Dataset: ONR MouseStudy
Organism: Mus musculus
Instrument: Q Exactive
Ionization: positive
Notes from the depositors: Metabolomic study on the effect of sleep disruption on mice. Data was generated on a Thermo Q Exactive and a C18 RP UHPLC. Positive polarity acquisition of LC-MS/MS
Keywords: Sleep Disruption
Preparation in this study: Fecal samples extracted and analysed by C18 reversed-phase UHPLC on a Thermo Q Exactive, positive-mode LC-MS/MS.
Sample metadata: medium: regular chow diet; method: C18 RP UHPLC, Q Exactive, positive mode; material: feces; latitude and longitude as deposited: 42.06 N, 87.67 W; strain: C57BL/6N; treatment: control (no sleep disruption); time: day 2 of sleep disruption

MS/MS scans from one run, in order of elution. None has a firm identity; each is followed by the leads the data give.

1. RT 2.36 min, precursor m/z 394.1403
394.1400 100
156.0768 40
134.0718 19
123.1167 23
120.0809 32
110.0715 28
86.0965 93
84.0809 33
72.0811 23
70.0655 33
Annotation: Tentative formulas, best first: C24H21NNaO3+, score 0.53; C21H20N3O5+, score 0.30. Top candidate: [M+Na]+ of C24H21NO3. Assuming C24H21NNaO3+: peaks explained: 120.0809 C8H10N+, 86.0965 C5H12N+, 84.0809 C5H10N+, 72.0811 C4H10N+, 70.0655 C4H8N+.

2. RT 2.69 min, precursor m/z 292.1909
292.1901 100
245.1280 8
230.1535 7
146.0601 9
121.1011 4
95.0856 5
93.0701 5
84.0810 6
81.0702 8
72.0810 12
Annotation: Low-mass fragments fit 121.1011 C9H13+, 95.0856 C7H11+, 93.0701 C7H9+, 84.0810 C5H10N+, 81.0702 C6H9+, 72.0810 C4H10N+.

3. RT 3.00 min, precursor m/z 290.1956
273.1844 100
131.0854 45 C10H11+
119.0856 58 C9H11+
109.0650 56 C7H9O+
95.0856 63 C7H11+
95.0492 53 C6H7O+
93.0700 55 C7H9+
81.0701 86 C6H9+
69.0703 49 C5H9+
67.0545 57 C5H7+
Annotation: Tentative composition C14H28NO5+. The call may need more than this one scan. (p = 0.63)

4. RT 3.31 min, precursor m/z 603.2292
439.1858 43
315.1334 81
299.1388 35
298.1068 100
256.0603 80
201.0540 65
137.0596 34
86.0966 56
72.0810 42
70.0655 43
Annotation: Low-mass fragments fit 86.0966 C5H12N+, 72.0810 C4H10N+, 70.0655 C4H8N+.

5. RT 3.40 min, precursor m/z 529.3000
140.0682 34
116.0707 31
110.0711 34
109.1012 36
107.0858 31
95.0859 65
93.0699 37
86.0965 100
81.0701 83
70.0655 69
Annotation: Low-mass fragments fit 116.0707 C5H10NO2+, 109.1012 C8H13+, 107.0858 C8H11+, 95.0859 C7H11+, 93.0699 C7H9+, 86.0965 C5H12N+, 81.0701 C6H9+, 70.0655 C4H8N+.

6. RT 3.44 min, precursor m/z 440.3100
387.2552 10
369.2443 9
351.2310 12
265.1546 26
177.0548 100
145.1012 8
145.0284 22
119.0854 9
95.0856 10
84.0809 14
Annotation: Low-mass fragments fit 145.1012 C11H13+, 119.0854 C9H11+, 95.0856 C7H11+, 84.0809 C5H10N+.

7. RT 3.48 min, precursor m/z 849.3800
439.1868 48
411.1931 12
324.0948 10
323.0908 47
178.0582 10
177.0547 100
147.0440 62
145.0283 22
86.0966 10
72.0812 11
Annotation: Low-mass fragments fit 86.0966 C5H12N+, 72.0812 C4H10N+.

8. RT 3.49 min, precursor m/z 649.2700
368.1212 20
367.1177 100 C21H19O6+
335.0916 68 C20H15O5+
303.0649 29 C19H11O4+
231.0654 21 C13H11O4+
213.0548 32 C13H9O3+
201.0545 73 C12H9O3+
177.0547 31 C10H9O3+
167.0704 40 C9H11O3+
86.0965 21 C5H12N+
Annotation: Ion C35H41N2O10+, likely [M+H]+ of C35H40N2O10; structure open. (p = 0.85).
Structure candidates for C35H40N2O10 [M+H]+, most likely first: 10% COc1cc(C=CC(=O)NCCCCNC(=O)C=Cc2cc(OC)c3c(c2)C(CO)C(c2cc(OC)c(O)c(OC)c2)O3)ccc1O (in silico); 90% other

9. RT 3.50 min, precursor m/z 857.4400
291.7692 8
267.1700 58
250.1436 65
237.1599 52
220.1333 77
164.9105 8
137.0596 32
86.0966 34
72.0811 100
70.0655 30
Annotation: Low-mass fragments fit 86.0966 C5H12N+, 72.0811 C4H10N+, 70.0655 C4H8N+.

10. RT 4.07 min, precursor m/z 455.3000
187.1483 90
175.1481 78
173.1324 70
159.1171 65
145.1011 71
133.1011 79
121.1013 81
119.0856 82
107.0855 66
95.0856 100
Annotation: Tentative formulas, best first: C25H43O7+, score 0.55. Assuming C25H43O7+: fragment formulas: 187.1483 C14H19+, 175.1481 C13H19+, 173.1324 C13H17+, 159.1171 C12H15+, 145.1011 C11H13+, 133.1011 C10H13+, 121.1013 C9H13+, 119.0856 C9H11+, 107.0855 C8H11+, 95.0856 C7H11+.

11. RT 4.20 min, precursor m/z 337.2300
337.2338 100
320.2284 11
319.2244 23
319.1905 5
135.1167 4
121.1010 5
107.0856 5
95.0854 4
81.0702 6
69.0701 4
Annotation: Low-mass fragments fit 135.1167 C10H15+, 121.1010 C9H13+, 107.0856 C8H11+, 95.0854 C7H11+, 81.0702 C6H9+, 69.0701 C5H9+.

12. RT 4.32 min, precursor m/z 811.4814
176.0638 6
175.0602 100 C7H11O5+
157.0496 24 C7H9O4+
127.0390 38 C6H7O3+
115.0391 14 C5H7O3+
97.0285 39 C5H5O2+
85.0286 82 C4H5O2+
Annotation: Tentative composition C43H71O14+. (p = 0.79)

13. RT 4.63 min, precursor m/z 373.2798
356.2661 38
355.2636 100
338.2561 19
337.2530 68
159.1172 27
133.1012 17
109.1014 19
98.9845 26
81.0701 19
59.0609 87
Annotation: Low-mass fragments fit 159.1172 C12H15+, 133.1012 C10H13+, 109.1014 C8H13+, 81.0701 C6H9+, 59.0609 C2H7N2+.

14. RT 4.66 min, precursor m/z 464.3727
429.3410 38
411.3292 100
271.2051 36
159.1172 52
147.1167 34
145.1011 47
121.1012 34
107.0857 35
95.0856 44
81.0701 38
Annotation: Low-mass fragments fit 159.1172 C12H15+, 147.1167 C11H15+, 145.1011 C11H13+, 121.1012 C9H13+, 107.0857 C8H11+, 95.0856 C7H11+, 81.0701 C6H9+.

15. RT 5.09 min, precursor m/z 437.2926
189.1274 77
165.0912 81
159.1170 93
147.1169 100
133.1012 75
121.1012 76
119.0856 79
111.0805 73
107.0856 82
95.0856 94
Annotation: Tentative formulas, best first: C22H45O6S+, score 0.17; C25H41O6+, score 0.10. Low-mass fragments fit 159.1170 C12H15+, 147.1169 C11H15+, 133.1012 C10H13+, 121.1012 C9H13+, 119.0856 C9H11+, 107.0856 C8H11+, 95.0856 C7H11+.
